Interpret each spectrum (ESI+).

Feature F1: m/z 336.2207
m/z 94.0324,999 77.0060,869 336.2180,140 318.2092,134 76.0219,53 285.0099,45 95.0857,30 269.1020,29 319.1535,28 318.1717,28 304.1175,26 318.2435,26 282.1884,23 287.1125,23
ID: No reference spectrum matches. No formula scored well. tR 334 s.

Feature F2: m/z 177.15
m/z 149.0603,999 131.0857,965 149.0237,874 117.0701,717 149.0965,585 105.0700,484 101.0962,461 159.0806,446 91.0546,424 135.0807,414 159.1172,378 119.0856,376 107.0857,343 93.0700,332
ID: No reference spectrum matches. No formula scored well. Low-mass fragments fit 119.0856 C9H11+, 107.0857 C8H11+, 105.0700 C8H9+, 101.0962 C6H13O+. tR 335 s.

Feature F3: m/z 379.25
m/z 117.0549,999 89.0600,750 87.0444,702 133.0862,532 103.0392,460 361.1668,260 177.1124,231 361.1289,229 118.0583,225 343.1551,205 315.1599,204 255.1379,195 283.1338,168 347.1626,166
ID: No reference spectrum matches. No formula scored well. Low-mass fragments fit 133.0862 C6H13O3+, 117.0549 C5H9O3+, 103.0392 C4H7O3+, 89.0600 C4H9O2+, 87.0444 C4H7O2+. tR 336 s.

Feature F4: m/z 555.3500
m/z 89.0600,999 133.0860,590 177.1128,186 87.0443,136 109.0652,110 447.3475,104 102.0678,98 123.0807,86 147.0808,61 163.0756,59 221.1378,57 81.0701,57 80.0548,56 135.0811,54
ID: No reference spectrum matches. No formula scored well. Low-mass fragments fit 135.0811 C9H11O+, 133.0860 C6H13O3+, 123.0807 C8H11O+, 109.0652 C7H9O+, 89.0600 C4H9O2+, 87.0443 C4H7O2+, 81.0701 C6H9+. tR 343 s.

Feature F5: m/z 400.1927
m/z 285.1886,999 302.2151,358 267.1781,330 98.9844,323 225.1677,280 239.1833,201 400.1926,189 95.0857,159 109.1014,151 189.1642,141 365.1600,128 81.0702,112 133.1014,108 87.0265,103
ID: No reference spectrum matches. No formula scored well. Low-mass fragments fit 133.1014 C10H13+, 109.1014 C8H13+, 95.0857 C7H11+, 81.0702 C6H9+. tR 344 s.

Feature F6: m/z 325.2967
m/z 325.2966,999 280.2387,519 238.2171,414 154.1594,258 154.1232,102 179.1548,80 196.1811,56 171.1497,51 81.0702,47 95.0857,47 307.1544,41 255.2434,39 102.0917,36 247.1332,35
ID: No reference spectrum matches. No formula scored well. Low-mass fragments fit 171.1497 C9H19N2O+, 154.1594 C10H20N+, 154.1232 C9H16NO+, 102.0917 C5H12NO+, 95.0857 C7H11+, 81.0702 C6H9+. tR 346 s.

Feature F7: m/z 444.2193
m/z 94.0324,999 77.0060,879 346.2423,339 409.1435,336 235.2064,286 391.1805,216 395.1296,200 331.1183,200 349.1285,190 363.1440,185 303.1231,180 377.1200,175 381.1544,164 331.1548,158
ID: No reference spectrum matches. No formula scored well. tR 347 s.

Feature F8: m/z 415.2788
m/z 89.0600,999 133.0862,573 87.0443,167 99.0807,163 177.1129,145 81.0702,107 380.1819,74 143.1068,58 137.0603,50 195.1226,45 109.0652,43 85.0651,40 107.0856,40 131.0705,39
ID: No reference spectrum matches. No formula scored well. Low-mass fragments fit 143.1068 C8H15O2+, 137.0603 C8H9O2+, 133.0862 C6H13O3+, 99.0807 C6H11O+, 89.0600 C4H9O2+, 87.0443 C4H7O2+, 81.0702 C6H9+. tR 355 s.

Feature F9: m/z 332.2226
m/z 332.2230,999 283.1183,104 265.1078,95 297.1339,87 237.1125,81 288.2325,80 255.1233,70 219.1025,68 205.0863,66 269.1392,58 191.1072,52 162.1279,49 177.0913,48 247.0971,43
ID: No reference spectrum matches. No formula scored well. Low-mass fragments fit 162.1279 C11H16N+. tR 355 s.

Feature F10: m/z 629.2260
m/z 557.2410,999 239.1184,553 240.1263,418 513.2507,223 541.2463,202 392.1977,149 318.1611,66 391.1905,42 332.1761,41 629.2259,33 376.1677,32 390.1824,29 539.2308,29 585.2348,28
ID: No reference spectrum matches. No formula scored well. tR 355 s.

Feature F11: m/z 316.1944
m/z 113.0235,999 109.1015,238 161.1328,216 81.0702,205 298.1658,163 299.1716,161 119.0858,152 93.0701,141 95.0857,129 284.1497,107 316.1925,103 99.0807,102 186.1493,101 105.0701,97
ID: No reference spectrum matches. No formula scored well. Low-mass fragments fit 113.0235 C5H5O3+, 109.1015 C8H13+, 105.0701 C8H9+, 99.0807 C6H11O+, 95.0857 C7H11+, 93.0701 C7H9+, 81.0702 C6H9+. tR 356 s.

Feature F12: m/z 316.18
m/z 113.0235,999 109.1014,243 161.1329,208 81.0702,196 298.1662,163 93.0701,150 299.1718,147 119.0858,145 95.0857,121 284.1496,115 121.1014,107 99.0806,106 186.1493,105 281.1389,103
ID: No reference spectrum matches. No formula scored well. Low-mass fragments fit 161.1329 C12H17+, 121.1014 C9H13+, 119.0858 C9H11+, 113.0235 C5H5O3+, 109.1014 C8H13+, 99.0806 C6H11O+, 95.0857 C7H11+, 93.0701 C7H9+, 81.0702 C6H9+. tR 356 s.

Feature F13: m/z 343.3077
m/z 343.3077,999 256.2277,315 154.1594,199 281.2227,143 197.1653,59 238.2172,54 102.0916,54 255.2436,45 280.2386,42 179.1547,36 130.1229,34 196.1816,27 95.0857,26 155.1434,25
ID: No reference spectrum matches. No formula scored well. Low-mass fragments fit 154.1594 C10H20N+, 130.1229 C7H16NO+, 102.0916 C5H12NO+, 95.0857 C7H11+. tR 358 s.

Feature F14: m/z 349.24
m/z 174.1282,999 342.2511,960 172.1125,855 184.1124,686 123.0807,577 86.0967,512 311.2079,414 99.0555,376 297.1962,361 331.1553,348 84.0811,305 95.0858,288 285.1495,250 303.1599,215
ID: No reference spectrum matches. No formula scored well. Low-mass fragments fit 174.1282 C12H16N+, 172.1125 C12H14N+, 123.0807 C8H11O+, 99.0555 C4H7N2O+, 95.0858 C7H11+, 86.0967 C5H12N+, 84.0811 C5H10N+. tR 360 s.

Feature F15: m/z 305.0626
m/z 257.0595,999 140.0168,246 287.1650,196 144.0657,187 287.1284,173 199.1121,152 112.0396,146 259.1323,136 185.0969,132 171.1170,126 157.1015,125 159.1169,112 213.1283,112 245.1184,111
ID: Probably not a sample metabolite as such: calcium adduct ion, CaC15H18O2Cl+. Estimated probability 0.50. tR 361 s.

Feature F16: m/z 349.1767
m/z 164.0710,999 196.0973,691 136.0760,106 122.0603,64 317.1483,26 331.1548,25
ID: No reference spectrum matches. No formula scored well. Low-mass fragments fit 136.0760 C8H10NO+, 122.0603 C7H8NO+. tR 365 s.

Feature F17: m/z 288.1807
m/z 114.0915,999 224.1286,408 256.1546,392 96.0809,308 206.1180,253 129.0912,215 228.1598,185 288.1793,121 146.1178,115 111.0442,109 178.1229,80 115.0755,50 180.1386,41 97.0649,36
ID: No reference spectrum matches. No formula scored well. Low-mass fragments fit 146.1178 C7H16NO2+, 129.0912 C7H13O2+, 114.0915 C6H12NO+, 111.0442 C6H7O2+, 96.0809 C6H10N+. tR 366 s.

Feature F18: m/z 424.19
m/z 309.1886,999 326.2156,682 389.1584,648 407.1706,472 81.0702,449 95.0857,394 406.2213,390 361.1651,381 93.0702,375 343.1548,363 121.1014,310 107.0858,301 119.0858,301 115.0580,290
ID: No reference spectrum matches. No formula scored well. Low-mass fragments fit 121.1014 C9H13+, 119.0858 C9H11+, 107.0858 C8H11+, 95.0857 C7H11+, 93.0702 C7H9+, 81.0702 C6H9+. tR 366 s.

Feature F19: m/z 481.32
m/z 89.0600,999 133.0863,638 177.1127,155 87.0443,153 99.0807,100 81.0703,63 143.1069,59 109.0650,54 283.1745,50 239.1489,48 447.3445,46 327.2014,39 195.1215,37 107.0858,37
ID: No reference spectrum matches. No formula scored well. Low-mass fragments fit 143.1069 C8H15O2+, 133.0863 C6H13O3+, 109.0650 C7H9O+, 99.0807 C6H11O+, 89.0600 C4H9O2+, 87.0443 C4H7O2+, 81.0703 C6H9+. tR 372 s.

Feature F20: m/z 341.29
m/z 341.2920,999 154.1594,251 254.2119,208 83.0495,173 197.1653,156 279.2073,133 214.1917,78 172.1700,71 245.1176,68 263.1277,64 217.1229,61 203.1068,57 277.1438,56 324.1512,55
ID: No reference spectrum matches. No formula scored well. Low-mass fragments fit 172.1700 C10H22NO+, 154.1594 C10H20N+, 83.0495 C5H7O+. tR 373 s.

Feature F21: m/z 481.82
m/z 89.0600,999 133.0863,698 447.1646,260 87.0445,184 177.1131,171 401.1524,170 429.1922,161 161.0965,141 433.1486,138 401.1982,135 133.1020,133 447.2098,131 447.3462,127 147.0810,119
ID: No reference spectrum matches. No formula scored well. Low-mass fragments fit 133.1020 C10H13+, 133.0863 C6H13O3+, 89.0600 C4H9O2+, 87.0445 C4H7O2+. tR 373 s.

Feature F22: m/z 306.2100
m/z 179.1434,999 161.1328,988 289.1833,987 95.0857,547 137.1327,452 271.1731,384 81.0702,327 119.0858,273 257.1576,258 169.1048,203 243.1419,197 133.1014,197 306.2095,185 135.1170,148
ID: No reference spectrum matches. No formula scored well. Low-mass fragments fit 95.0857 C7H11+, 81.0702 C6H9+. tR 376 s.

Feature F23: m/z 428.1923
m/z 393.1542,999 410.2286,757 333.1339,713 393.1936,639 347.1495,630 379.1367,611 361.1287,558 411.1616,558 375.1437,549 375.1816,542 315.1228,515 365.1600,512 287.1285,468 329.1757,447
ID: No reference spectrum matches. No formula scored well. tR 377 s.

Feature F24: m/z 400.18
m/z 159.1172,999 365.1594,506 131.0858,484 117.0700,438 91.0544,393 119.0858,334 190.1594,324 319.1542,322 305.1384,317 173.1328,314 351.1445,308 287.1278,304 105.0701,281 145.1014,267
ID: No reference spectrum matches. No formula scored well. Low-mass fragments fit 173.1328 C13H17+, 159.1172 C12H15+, 145.1014 C11H13+, 131.0858 C10H11+, 119.0858 C9H11+, 117.0700 C9H9+, 105.0701 C8H9+, 91.0544 C7H7+. tR 378 s.

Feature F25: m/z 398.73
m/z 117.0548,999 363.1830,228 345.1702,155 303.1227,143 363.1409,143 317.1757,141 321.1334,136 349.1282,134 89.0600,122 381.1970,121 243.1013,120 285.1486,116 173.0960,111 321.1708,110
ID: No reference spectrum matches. No formula scored well. Low-mass fragments fit 117.0548 C5H9O3+, 89.0600 C4H9O2+. tR 379 s.

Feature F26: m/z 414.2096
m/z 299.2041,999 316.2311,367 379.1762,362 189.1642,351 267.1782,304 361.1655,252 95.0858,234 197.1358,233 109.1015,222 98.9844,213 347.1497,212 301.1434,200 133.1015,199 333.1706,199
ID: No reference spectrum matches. No formula scored well. Low-mass fragments fit 133.1015 C10H13+, 109.1015 C8H13+, 95.0858 C7H11+. tR 383 s.

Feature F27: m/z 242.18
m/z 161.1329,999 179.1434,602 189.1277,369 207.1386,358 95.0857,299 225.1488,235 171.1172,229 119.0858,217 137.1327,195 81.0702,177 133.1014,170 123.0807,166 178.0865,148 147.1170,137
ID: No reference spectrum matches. No formula scored well. Low-mass fragments fit 171.1172 C13H15+. tR 385 s.

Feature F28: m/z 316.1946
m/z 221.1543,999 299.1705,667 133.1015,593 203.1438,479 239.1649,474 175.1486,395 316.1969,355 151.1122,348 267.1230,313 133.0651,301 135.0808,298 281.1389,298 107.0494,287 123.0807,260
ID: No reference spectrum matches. No formula scored well. Low-mass fragments fit 151.1122 C10H15O+, 123.0807 C8H11O+, 107.0494 C7H7O+. tR 387 s.

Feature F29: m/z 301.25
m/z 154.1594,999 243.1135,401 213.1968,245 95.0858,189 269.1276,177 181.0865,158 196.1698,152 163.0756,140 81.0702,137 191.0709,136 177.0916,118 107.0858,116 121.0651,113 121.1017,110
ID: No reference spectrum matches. No formula scored well. Low-mass fragments fit 154.1594 C10H20N+, 121.1017 C9H13+, 107.0858 C8H11+, 95.0858 C7H11+, 81.0702 C6H9+. tR 390 s.

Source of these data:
Source given for the study: environmental samples
Instrument: Q Exactive
Sample: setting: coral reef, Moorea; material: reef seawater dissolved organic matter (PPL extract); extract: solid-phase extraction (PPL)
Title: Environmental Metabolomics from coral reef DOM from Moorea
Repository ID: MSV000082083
